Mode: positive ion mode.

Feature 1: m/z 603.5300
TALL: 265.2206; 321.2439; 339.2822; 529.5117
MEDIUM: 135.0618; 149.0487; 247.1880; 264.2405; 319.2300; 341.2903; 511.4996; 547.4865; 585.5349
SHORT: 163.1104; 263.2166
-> Ion formula probably C39H71O4+. A better scan would help confirm this. Eluted at 53.5 min.

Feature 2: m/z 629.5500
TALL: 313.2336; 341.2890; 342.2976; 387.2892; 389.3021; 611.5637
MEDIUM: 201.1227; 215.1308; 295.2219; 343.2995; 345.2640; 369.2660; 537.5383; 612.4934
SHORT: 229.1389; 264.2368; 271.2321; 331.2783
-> The ion is C41H73O4+. A better scan would help confirm this. Much of the strong signal is not assigned to this ion. Eluted at 53.8 min.

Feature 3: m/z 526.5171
TALL: 270.2778 [C17H36NO+]; 283.2620 [C18H35O2+]; 526.5167 [precursor]
MEDIUM: 255.2307 [C16H31O2+]; 298.3092 [C19H40NO+]
-> Ion formula probably C33H68NO3+. A better scan would help confirm this. Eluted at 53.9 min.

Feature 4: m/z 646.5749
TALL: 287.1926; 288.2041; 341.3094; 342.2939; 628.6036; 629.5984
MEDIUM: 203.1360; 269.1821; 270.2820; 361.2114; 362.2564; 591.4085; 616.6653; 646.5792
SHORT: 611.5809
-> Ion formula probably C41H76NO4+. A better scan would help confirm this. Much of the strong signal is not assigned to this ion. Eluted at 54.0 min.

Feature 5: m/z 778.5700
TALL: 387.2745 [C24H37NO3+•]; 392.2837
MEDIUM: 390.2660; 393.2869; 418.2960; 637.5477; 735.5521; 760.5950
-> Likely the lipid PE O-40:6 (C45H80NO7P, [M+H]+). A better scan would help confirm this. Eluted at 54.3 min.

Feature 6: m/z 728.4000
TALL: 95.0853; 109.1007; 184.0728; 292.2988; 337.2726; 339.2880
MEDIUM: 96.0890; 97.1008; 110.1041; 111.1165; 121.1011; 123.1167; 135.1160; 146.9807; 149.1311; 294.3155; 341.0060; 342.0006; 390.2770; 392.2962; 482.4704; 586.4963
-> Fragments with one fitting formula: 149.1311 C11H17+, 135.1160 C10H15+, 123.1167 C9H15+, 121.1011 C9H13+, 111.1165 C8H15+, 109.1007 C8H13+, 97.1008 C7H13+, 95.0853 C7H11+. No formula scored well. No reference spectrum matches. Eluted at 54.5 min.

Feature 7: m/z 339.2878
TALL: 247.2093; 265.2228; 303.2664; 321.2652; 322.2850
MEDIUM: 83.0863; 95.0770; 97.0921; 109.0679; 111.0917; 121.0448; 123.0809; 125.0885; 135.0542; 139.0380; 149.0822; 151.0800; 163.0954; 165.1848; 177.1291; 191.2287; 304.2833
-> Ion formula probably C21H39O3+. A better scan would help confirm this. Much of the strong signal is not assigned to this ion. Eluted at 56.5 min.

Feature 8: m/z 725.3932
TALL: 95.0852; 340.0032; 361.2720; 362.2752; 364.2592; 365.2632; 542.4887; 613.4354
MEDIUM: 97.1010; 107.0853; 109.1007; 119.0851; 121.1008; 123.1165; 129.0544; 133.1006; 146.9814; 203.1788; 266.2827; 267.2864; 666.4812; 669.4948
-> Fragments with one fitting formula: 133.1006 C10H13+, 129.0544 C6H9O3+, 123.1165 C9H15+, 121.1008 C9H13+, 119.0851 C9H11+, 109.1007 C8H13+, 107.0853 C8H11+, 97.1010 C7H13+, 95.0852 C7H11+. No formula scored well. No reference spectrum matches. Eluted at 56.6 min.

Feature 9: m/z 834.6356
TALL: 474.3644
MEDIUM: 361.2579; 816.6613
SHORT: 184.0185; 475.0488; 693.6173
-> The ion is C49H89NO7P+. A better scan would help confirm this. Eluted at 56.6 min.

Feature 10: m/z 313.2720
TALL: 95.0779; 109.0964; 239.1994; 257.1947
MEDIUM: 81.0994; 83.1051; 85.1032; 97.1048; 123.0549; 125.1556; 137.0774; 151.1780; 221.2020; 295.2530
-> Ion formula probably C19H37O3+. Much of the strong signal is not assigned to this ion. Eluted at 56.7 min.

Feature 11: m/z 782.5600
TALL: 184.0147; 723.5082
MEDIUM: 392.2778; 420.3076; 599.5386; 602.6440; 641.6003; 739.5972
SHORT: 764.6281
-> Ion formula probably C42H82NNaO8P+. A better scan would help confirm this. Much of the strong signal is not assigned to this ion. Eluted at 56.9 min.

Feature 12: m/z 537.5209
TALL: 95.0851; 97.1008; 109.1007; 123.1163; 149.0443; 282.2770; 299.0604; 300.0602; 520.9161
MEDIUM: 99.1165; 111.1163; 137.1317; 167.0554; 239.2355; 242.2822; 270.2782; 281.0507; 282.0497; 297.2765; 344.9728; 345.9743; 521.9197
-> Fragments with one fitting formula: 137.1317 C10H17+, 123.1163 C9H15+, 111.1163 C8H15+, 109.1007 C8H13+, 99.1165 C7H15+, 97.1008 C7H13+, 95.0851 C7H11+. No formula scored well. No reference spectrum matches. Eluted at 56.9 min.

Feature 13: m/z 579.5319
TALL: 95.0852 [C7H11+]; 97.1008 [C7H13+]; 109.1007 [C8H13+]; 123.1163 [C9H15+]; 579.5316 [precursor]
MEDIUM: 111.1164 [C8H15+]; 137.1317 [C10H17+]; 151.1472 [C11H19+]; 239.2359 [C16H31O+]; 267.2669 [C18H35O+]
SHORT: 125.1320 [C9H17+]; 165.1630 [C12H21+]; 221.2250 [C16H29+]; 249.2564 [C18H33+]
-> Ion formula probably C37H71O4+. Eluted at 57.1 min.

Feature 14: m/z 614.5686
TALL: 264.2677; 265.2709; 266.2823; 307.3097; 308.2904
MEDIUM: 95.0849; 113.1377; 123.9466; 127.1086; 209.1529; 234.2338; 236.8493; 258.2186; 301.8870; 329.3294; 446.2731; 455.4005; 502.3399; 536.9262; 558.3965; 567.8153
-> Ion formula probably C37H76NO5+. A better scan would help confirm this. Eluted at 57.2 min.

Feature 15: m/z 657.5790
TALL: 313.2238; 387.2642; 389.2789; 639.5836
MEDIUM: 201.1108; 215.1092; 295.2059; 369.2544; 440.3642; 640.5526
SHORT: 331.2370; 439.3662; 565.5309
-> The ion is C43H77O4+. A better scan would help confirm this. Much of the strong signal is not assigned to this ion. Eluted at 57.4 min.

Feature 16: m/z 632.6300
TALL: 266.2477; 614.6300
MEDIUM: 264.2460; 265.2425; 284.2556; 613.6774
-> Ion formula probably C42H82NO2+. A better scan would help confirm this. Much of the strong signal is not assigned to this ion. Eluted at 57.5 min.

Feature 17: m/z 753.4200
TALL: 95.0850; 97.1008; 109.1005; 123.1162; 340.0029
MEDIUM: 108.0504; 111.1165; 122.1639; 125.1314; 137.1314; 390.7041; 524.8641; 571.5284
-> Fragments with one fitting formula: 137.1314 C10H17+, 125.1314 C9H17+, 123.1162 C9H15+, 111.1165 C8H15+, 109.1005 C8H13+, 97.1008 C7H13+, 95.0850 C7H11+. Candidate ion formulas, none certain: C34H66NaO16+ (79% of fragment height). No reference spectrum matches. Eluted at 57.8 min.

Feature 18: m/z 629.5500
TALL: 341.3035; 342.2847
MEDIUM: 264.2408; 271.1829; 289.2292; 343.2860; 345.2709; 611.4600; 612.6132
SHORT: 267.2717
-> Ion formula probably C41H73O4+. A better scan would help confirm this. Eluted at 58.0 min.

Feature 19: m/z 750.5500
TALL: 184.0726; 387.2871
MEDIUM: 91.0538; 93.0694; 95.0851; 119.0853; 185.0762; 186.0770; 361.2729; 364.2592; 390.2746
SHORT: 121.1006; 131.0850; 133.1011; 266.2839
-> Fragments with one fitting formula: 119.0853 C9H11+, 95.0851 C7H11+, 93.0694 C7H9+, 91.0538 C7H7+. No formula scored well. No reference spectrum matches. Eluted at 58.4 min.

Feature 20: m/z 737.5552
TALL: 184.0724 [C5H15NO4P+]; 185.0760; 186.0770
MEDIUM: 93.0697 [C7H9+]; 95.0852 [C7H11+]; 121.1011 [C9H13+]; 146.9813; 155.0097 [C3H8O5P+]; 211.0352 [C6H12O6P+]
SHORT: 97.1009 [C7H13+]; 131.0840 [C10H11+]; 681.5439
-> Likely the lipid SM 37:5;O2 (C42H77N2O6P, [M+H]+). Eluted at 58.5 min.

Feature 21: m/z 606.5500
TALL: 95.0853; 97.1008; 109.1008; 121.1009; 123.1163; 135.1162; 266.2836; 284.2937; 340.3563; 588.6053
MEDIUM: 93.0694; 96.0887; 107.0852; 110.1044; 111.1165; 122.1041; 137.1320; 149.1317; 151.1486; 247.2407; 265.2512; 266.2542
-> Fragments with one fitting formula: 149.1317 C11H17+, 137.1320 C10H17+, 135.1162 C10H15+, 123.1163 C9H15+, 121.1009 C9H13+, 111.1165 C8H15+, 109.1008 C8H13+, 107.0852 C8H11+, 97.1008 C7H13+, 95.0853 C7H11+, 93.0694 C7H9+. No formula scored well. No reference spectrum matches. Eluted at 59.1 min.

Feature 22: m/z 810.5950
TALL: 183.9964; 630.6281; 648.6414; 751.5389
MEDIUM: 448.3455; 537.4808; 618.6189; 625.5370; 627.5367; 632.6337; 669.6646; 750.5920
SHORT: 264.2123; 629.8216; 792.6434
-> The ion is C46H85NO8P+. A better scan would help confirm this. Eluted at 59.2 min.

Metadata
Organism: Homo sapiens
MS platform: LTQ Orbitrap Velos
Preparation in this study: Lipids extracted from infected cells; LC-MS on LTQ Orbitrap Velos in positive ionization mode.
Time: 0 h post-infection
Treatment: icSARS-CoV infection
Strain: 2B4
Method: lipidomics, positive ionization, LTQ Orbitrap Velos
Dose: MOI 5
Material: cells
Data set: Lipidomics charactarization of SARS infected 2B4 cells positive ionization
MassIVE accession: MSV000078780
